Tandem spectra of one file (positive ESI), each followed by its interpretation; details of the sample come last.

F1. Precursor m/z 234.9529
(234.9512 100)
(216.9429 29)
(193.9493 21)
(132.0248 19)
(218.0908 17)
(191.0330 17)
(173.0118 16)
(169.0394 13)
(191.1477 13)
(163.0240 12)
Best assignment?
Losses from the precursor: H2O to 216.9429. No confident formula. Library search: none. tR 3.1 min.

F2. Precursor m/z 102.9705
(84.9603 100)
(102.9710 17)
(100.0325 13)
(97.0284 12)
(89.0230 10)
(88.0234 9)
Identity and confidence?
Reads as inorganic or metal-containing ion. A better scan would help confirm this. tR 3.1 min.

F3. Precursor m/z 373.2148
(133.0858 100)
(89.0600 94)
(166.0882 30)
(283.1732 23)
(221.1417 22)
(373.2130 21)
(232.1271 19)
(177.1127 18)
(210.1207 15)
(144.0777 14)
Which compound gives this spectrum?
Reads as magnesium adduct ion (MgC11H33N4O8+). tR 3.1 min.

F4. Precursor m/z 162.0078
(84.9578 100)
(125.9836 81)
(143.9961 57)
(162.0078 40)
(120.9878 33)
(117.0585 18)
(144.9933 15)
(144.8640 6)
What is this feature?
Reads as inorganic or metal-containing ion. tR 3.2 min.

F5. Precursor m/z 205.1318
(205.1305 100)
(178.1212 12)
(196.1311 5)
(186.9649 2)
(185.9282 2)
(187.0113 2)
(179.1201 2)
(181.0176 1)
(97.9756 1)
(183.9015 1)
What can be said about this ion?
Ion formula C10H18N2NaO+; adduct and structure open. A better scan would help confirm this. tR 3.2 min.

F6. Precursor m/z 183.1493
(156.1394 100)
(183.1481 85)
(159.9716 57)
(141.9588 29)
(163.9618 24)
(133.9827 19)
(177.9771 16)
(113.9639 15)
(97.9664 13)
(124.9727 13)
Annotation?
Ion formula C10H19N2O+; adduct and structure open. A better scan would help confirm this. Much of the strong signal is not assigned to this ion. tR 3.2 min.

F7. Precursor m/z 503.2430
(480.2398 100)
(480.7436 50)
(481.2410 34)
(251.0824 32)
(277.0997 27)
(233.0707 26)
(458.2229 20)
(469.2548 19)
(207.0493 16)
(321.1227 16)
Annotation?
Losses from the precursor: H2S to 469.2548, CH3NO to 458.2229. No confident formula. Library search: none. tR 3.4 min.

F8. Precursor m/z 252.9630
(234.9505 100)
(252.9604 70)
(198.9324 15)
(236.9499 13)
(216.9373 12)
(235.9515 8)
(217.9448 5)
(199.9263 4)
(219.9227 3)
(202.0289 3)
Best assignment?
Reads as inorganic or metal-containing ion. tR 3.4 min.

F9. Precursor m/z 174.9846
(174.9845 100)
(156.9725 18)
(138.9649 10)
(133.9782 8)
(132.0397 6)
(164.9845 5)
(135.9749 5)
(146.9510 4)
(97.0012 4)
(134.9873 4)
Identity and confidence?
Reads as inorganic or metal-containing ion. A better scan would help confirm this. tR 3.5 min.

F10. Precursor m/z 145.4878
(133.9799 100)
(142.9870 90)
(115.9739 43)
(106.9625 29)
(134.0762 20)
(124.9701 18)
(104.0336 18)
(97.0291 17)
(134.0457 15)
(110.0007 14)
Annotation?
Reads as inorganic or metal-containing ion. tR 3.5 min.

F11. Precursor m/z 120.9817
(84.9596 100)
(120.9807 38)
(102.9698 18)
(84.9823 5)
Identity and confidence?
Reads as inorganic or metal-containing ion. A better scan would help confirm this. tR 3.6 min.

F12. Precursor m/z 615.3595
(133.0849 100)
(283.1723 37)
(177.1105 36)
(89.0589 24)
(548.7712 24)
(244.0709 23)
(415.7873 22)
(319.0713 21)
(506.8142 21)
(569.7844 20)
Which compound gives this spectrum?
No confident formula. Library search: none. tR 3.6 min.

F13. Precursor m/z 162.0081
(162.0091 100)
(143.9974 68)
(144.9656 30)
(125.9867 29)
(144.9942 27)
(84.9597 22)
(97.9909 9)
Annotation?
Reads as metal adduct ion. tR 3.8 min.

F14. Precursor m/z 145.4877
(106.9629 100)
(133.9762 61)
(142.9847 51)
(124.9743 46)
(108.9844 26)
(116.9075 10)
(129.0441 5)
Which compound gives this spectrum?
Reads as inorganic or metal-containing ion. tR 4.0 min.

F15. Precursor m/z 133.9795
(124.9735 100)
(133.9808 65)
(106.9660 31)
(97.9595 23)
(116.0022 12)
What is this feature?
Reads as inorganic or metal-containing ion. A better scan would help confirm this. tR 4.0 min.

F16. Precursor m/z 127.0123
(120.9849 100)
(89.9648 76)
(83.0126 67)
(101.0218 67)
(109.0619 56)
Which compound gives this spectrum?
Reads as inorganic or metal-containing ion. A better scan would help confirm this. tR 4.1 min.

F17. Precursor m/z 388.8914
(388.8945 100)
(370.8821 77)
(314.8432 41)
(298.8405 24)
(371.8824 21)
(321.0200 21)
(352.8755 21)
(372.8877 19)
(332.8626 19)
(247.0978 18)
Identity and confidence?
Losses from the precursor: H2O to 370.8821. No confident formula. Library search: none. tR 4.1 min.

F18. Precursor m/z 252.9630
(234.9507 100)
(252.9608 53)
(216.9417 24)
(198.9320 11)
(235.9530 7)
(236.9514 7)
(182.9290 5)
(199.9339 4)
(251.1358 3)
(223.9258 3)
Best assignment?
Reads as inorganic or metal-containing ion. tR 4.1 min.

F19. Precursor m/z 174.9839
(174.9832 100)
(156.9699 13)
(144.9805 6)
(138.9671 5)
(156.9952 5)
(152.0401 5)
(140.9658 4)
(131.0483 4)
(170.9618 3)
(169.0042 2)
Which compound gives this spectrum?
Reads as inorganic or metal-containing ion. A better scan would help confirm this. tR 4.1 min.

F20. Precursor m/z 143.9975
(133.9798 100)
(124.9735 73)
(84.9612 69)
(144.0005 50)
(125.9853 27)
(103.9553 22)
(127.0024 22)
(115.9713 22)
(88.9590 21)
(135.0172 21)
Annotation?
Reads as inorganic or metal-containing ion. tR 4.1 min.

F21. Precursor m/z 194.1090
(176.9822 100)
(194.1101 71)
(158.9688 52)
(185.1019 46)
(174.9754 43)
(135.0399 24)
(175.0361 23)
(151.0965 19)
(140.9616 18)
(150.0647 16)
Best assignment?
Reads as inorganic or metal-containing ion. A better scan would help confirm this. tR 4.2 min.

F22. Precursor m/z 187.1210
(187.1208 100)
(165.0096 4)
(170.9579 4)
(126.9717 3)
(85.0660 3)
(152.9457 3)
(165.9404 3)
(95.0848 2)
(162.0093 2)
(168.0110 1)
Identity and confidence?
Ion formula probably C10H16N2Na+. This ion alone may not settle the call. tR 4.3 min.

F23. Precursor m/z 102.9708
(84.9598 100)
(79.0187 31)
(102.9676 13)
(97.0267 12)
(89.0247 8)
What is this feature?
Reads as inorganic or metal-containing ion. A better scan would help confirm this. tR 4.3 min.

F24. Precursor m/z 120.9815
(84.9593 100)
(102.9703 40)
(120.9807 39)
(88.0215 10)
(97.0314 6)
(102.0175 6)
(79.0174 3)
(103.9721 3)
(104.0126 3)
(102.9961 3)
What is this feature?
Reads as inorganic or metal-containing ion. A better scan would help confirm this. tR 4.4 min.

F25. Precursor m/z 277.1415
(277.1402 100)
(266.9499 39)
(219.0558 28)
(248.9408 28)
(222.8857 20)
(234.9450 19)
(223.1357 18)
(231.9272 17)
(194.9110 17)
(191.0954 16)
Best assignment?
Ion formula C14H22NaO4+; adduct and structure open. This ion alone may not settle the call. Much of the strong signal is not assigned to this ion. tR 4.5 min.

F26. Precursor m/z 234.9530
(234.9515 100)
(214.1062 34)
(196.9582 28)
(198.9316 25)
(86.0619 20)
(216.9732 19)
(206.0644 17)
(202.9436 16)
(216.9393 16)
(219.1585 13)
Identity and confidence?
Losses from the precursor: 2 H2O to 198.9316. No confident formula. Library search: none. tR 4.5 min.

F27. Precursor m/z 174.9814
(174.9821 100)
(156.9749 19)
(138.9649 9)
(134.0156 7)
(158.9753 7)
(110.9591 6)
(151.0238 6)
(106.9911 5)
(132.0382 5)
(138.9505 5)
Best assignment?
Reads as inorganic or metal-containing ion. A better scan would help confirm this. tR 4.5 min.

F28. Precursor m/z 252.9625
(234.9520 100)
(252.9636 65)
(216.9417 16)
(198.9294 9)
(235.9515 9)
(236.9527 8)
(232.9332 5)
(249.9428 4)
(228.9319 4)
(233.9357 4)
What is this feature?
Reads as inorganic or metal-containing ion. tR 4.6 min.

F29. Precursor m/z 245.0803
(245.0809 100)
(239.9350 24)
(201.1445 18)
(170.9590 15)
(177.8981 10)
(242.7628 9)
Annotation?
Ion formula C12H14NaO4+; adduct and structure open. This ion alone may not settle the call. tR 4.7 min.

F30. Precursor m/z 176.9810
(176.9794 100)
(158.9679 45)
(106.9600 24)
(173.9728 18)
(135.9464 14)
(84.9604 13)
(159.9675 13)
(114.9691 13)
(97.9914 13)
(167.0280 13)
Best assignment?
Reads as inorganic or metal-containing ion. A better scan would help confirm this. tR 4.7 min.

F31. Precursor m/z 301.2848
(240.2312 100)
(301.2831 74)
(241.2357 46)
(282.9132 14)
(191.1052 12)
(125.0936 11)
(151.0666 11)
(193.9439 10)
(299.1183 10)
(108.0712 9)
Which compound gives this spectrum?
Ion formula C17H37N2O2+; adduct and structure open. A better scan would help confirm this. tR 4.7 min.

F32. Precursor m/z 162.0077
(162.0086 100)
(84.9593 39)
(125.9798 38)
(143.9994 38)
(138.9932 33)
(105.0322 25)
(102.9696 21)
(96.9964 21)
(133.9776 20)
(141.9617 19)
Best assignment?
Reads as inorganic or metal-containing ion. A better scan would help confirm this. tR 4.7 min.

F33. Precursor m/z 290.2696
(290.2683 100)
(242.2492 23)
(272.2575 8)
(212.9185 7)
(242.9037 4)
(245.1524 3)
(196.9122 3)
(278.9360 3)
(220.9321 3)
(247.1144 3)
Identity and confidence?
Ion formula probably C16H36NO3+. tR 4.7 min.

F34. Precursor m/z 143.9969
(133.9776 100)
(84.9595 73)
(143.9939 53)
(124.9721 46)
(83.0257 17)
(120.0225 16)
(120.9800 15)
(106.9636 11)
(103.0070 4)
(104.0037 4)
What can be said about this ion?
Reads as inorganic or metal-containing ion. tR 4.8 min.

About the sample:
Species: Homo sapiens
Mass spectrometer: maXis
Preparation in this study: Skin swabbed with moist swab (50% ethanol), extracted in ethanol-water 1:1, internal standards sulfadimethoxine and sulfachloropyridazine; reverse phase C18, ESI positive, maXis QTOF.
Method: C18 reverse phase, ESI positive, maXis
Material: facial skin swab
Clinical group: healthy
Extract: ethanol-water 1:1
Study: Shiseido skin samples
Repository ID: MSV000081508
